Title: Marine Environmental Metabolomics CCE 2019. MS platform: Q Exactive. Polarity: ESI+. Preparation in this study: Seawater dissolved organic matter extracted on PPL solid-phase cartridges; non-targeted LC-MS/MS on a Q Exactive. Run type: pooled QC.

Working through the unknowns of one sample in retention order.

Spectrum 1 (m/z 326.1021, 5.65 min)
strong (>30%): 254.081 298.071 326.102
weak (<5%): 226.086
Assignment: Likely formula C18H15NO5 ([M+H]+, ion C18H16NO5+).

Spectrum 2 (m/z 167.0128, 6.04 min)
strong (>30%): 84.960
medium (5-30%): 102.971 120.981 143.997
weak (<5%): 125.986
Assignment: Likely inorganic or metal-containing ion. (p = 0.80)

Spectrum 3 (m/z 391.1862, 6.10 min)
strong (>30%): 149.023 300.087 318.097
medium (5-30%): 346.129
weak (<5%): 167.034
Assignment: Mass differences fit C2H7N to 346.129. By mass alone: 149.023 C8H5O3+. Commonly read as 149.023 (phthalate), though other structures fit.

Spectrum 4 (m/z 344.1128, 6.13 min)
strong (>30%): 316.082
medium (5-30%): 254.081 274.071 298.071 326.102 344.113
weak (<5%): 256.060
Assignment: Likely formula C18H17NO6 ([M+H]+, ion C18H18NO6+).

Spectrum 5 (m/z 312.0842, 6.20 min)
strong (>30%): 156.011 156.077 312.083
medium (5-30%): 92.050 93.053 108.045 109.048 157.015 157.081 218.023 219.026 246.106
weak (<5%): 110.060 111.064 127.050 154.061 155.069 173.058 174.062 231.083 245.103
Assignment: [M+H]+ of C12H14N4O4S; best candidate, uncertain: Sulfadimethoxine, COc1cc(NS(=O)(=O)c2ccc(N)cc2)nc(OC)n1. The selected precursor is its M+1 isotope peak. (p = 0.65)

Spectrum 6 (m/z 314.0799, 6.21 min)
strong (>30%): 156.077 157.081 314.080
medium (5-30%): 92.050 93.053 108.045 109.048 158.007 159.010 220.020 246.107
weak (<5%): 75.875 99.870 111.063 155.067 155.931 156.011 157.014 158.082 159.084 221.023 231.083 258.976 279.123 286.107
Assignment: By mass alone: 157.014 C6H5O5+, 156.077 C6H10N3O2+, 108.045 C6H6NO+, 92.050 C6H6N+.

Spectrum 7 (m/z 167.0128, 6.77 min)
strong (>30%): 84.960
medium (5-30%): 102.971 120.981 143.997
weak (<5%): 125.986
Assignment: Likely inorganic or metal-containing ion. (p = 0.80)

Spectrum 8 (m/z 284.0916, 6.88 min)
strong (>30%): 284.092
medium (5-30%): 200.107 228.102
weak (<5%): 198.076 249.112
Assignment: Likely formula C16H13NO4 ([M+H]+, ion C16H14NO4+). (p = 0.71).
Peaks:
284.092 C16H14NO4+ (precursor)
228.102 C14H14NO2+ (C2O2 lost)

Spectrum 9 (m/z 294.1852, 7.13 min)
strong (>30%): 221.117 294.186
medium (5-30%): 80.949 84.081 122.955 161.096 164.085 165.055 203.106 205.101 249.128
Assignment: Tentative composition C20H24NO+. Another ion of the same compound would help confirm this.

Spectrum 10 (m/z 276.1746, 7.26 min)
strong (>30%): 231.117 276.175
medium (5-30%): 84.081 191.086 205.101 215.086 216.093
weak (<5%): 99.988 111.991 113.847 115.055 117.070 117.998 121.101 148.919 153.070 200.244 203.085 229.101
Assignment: Likely cyclobenzaprine, CN(C)CCC=C1c2ccccc2C=Cc2ccccc21 (C20H21N, [M+H]+). (p = 0.74).
Possible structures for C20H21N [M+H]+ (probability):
cyclobenzaprine, CN(C)CCC=C1c2ccccc2C=Cc2ccccc21 0.74
something else 0.26
Peaks:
276.175 C20H22N+ (precursor)
231.117 C18H15+ (C2H7N lost)
216.093 C17H12+•
205.101 C16H13+ (piece *C=C1c2ccccc2C=Cc2ccccc21)
191.086 C15H11+ (C5H11N lost)
153.070 C12H9+
121.101 C9H13+
117.070 C9H9+
115.055 C9H7+
84.081 C5H10N+

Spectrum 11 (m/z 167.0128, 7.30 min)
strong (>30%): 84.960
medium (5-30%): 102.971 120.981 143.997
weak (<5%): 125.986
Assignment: Likely inorganic or metal-containing ion. (p = 0.80)

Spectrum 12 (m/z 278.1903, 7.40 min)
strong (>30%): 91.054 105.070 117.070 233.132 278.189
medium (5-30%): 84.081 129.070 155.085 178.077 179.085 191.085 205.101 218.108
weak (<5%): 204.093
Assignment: By mass alone: 105.070 C8H9+, 91.054 C7H7+, 84.081 C5H10N+. Commonly read as 91.054 (benzyl or tropylium), 84.081 (lysine or pipecolate immonium), though other structures fit.

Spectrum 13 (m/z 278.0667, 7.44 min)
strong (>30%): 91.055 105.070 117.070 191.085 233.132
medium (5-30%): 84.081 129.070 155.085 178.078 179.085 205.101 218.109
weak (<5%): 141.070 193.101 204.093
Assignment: By mass alone: 117.070 C9H9+, 105.070 C8H9+, 91.055 C7H7+. Commonly read as 91.055 (benzyl or tropylium), though other structures fit.

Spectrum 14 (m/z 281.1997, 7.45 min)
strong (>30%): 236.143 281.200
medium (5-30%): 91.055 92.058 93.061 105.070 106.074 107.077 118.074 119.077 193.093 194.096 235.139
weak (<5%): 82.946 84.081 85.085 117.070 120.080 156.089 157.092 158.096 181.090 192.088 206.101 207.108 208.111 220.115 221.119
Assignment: Mass differences fit C2H7N to 236.143. By mass alone: 117.070 C9H9+, 105.070 C8H9+, 91.055 C7H7+, 84.081 C5H10N+. Commonly read as 91.055 (benzyl or tropylium), though other structures fit.

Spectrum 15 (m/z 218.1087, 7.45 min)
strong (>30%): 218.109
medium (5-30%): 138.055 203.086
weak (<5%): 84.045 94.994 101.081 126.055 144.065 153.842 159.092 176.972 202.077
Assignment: Unassigned.
